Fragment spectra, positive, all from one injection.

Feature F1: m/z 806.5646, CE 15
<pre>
86.096/79 C5H12N+
124.999/81 C2H6O4P+
184.073/999 C5H15NO4P+
185.076/54
625.515/73
749.497/46
806.554/89
806.569/139 C46H81NO8P+ (precursor)
</pre>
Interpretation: Likely the lipid PC 38:6 (C46H80NO8P, [M+H]+). This scan alone may not settle the call. Eluted at 431 s.

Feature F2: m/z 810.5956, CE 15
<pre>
86.097/100 C5H12N+
125.001/90
184.073/999 C5H15NO4P+
185.076/49
214.170/45
733.698/48
810.592/96 C46H85NO8P+ (precursor)
</pre>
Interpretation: Lipid PC 38:4 (C46H84NO8P, [M+H]+); chains and positions are not fixed. This scan alone may not settle the call. The spectrum may be mixed. Eluted at 413 s.

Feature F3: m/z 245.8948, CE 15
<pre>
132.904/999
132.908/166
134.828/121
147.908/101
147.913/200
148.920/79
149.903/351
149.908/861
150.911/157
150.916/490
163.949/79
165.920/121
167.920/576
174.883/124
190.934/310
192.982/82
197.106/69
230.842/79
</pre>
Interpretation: Likely inorganic or metal-containing ion. This scan alone may not settle the call. Eluted at 340 s.

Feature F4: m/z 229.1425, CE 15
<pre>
67.054/154 C5H7+
69.070/382 C5H9+
79.054/292 C6H7+
81.070/415 C6H9+
84.088/223
97.102/868 C7H13+
98.103/412
105.070/192 C8H9+
107.086/292 C8H11+
109.005/300
117.073/161
123.078/254
125.096/999 C8H13O+
126.933/199
132.905/355
150.919/230
157.103/361 C12H13+
229.142/254 C12H21O4+ (precursor)
</pre>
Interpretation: Ion formula probably C12H21O4+. Eluted at 381 s.
Possible structures for C12H20O4 [M+H]+ (probability): C=C(C)C(=O)OC(C)(C)C1CCC(CO)O1: 0.11; CC(=O)OC(C)(C)C1CCC(C)(CC=O)O1: 0.06; not listed: 0.83

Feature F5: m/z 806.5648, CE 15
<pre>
71.103/74
78.108/43
86.097/86 C5H12N+
125.000/80 C2H6O4P+
144.073/44
184.073/999 C5H15NO4P+
185.075/97
199.205/78 C13H27O+
242.760/41
625.508/72
625.523/54
648.003/49
731.113/87
734.285/256
749.503/123 C42H72NO8P+•
804.933/114
806.554/163
806.567/166 C46H81NO8P+ (precursor)
</pre>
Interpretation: Likely formula C46H80NO8P ([M+H]+, ion C46H81NO8P+). Class: Glycerophospholipids. The spectrum may be mixed. Eluted at 409 s.

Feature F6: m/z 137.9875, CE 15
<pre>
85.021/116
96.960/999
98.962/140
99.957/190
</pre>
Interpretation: Likely inorganic or metal-containing ion. This scan alone may not settle the call. Eluted at 327 s.

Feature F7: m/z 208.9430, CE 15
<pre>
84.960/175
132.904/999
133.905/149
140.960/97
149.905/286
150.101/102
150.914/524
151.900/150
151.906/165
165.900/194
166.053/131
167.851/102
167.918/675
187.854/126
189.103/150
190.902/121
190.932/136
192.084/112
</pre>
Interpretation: Likely inorganic or metal-containing ion. This scan alone may not settle the call. Eluted at 322 s.

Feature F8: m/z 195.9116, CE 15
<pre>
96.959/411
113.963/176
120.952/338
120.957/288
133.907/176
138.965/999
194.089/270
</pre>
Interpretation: Likely inorganic or metal-containing ion. This scan alone may not settle the call. Eluted at 336 s.

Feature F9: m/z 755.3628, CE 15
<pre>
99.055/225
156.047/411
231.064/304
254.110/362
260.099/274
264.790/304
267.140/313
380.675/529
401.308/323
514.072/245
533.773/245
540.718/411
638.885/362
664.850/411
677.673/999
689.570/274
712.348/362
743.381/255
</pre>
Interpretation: Likely multiply charged ion. This ion alone may not settle the call. The spectrum may be mixed. Eluted at 340 s.

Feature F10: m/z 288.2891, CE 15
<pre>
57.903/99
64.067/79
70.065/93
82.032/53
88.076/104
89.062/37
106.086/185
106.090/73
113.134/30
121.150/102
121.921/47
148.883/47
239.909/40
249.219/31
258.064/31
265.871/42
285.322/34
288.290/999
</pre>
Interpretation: Ion formula probably C17H38NO2+. Eluted at 437 s.

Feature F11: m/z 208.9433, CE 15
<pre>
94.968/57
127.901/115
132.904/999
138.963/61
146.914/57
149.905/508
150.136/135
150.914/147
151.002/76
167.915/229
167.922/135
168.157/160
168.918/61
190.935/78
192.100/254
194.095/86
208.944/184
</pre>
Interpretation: Likely inorganic or metal-containing ion. This scan alone may not settle the call. Eluted at 349 s.

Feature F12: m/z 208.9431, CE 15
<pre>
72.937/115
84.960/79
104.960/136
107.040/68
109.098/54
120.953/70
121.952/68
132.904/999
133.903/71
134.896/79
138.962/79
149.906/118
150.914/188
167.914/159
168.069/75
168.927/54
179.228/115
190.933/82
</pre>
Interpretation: Likely inorganic or metal-containing ion. This scan alone may not settle the call. Eluted at 314 s.

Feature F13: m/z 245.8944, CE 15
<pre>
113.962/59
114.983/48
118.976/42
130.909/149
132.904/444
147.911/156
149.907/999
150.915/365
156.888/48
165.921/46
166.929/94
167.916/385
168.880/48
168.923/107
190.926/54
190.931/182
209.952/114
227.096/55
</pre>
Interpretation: Likely inorganic or metal-containing ion. Eluted at 323 s.

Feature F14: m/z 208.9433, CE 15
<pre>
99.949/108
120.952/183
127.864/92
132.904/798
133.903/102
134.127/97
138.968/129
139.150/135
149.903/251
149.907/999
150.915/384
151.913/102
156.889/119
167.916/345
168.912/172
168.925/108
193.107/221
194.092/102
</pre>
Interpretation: Likely inorganic or metal-containing ion. This scan alone may not settle the call. Eluted at 330 s.

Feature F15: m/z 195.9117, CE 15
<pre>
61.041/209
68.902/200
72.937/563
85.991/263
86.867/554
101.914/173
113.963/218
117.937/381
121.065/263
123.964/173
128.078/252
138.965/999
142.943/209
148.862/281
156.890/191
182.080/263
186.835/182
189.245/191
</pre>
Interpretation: Likely inorganic or metal-containing ion. This scan alone may not settle the call. Eluted at 311 s.

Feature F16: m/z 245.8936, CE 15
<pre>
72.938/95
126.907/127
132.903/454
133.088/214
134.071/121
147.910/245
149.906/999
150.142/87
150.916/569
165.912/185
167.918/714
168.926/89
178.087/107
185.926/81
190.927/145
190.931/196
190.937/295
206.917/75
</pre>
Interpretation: Likely inorganic or metal-containing ion. Eluted at 308 s.

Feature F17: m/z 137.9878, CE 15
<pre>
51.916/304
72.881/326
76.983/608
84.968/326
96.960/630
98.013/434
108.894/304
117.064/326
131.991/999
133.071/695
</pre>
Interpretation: Likely inorganic or metal-containing ion. This scan alone may not settle the call. Eluted at 343 s.

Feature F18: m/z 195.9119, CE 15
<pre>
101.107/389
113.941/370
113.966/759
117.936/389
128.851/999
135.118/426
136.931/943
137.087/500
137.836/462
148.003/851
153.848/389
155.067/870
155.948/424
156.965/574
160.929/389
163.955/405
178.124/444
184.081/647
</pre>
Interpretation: Likely inorganic or metal-containing ion. This scan alone may not settle the call. Eluted at 326 s.

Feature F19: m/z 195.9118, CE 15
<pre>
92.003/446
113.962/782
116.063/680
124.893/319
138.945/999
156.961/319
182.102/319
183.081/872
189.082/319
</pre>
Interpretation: Likely inorganic or metal-containing ion. This scan alone may not settle the call. Eluted at 343 s.

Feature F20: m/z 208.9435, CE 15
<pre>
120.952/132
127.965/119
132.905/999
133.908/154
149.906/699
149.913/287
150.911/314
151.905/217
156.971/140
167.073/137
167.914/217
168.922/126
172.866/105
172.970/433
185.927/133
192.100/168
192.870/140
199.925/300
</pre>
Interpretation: Likely inorganic or metal-containing ion. This scan alone may not settle the call. Eluted at 305 s.

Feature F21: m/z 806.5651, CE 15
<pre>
86.097/170 C5H12N+
125.001/78 C2H6O4P+
146.819/110
184.074/999 C5H15NO4P+
401.343/73 C27H45O2+
625.513/74
626.514/46
749.509/58 C43H74O8P+
806.563/384 C46H81NO8P+ (precursor)
</pre>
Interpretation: Likely formula C46H80NO8P ([M+H]+, ion C46H81NO8P+). Eluted at 417 s.

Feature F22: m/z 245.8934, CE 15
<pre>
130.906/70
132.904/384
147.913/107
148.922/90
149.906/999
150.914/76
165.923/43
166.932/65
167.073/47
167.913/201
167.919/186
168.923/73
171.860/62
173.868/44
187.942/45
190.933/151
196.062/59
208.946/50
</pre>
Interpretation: Likely inorganic or metal-containing ion. Eluted at 332 s.

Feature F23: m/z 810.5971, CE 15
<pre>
86.096/70 C5H12N+
184.073/999 C5H15NO4P+
810.586/43
810.600/94 C46H85NO8P+ (precursor)
</pre>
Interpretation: Likely formula C46H84NO8P ([M+H]+, ion C46H85NO8P+). Class: Glycerophospholipids. This scan alone may not settle the call. The spectrum may be mixed. Eluted at 423 s.

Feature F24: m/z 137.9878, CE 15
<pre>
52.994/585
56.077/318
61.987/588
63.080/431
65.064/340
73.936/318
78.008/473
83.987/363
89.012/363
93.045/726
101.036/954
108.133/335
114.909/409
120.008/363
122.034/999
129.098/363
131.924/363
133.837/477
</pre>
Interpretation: Likely inorganic or metal-containing ion. This scan alone may not settle the call. Eluted at 335 s.

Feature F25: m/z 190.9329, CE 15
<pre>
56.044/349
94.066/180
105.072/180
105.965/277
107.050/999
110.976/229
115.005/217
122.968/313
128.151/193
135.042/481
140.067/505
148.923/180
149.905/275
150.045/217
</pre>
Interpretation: Mass differences fit C2H2O to 148.923, SO3 to 110.976. Eluted at 360 s.

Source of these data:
Acquired on: Waters SYNAPT G2-S
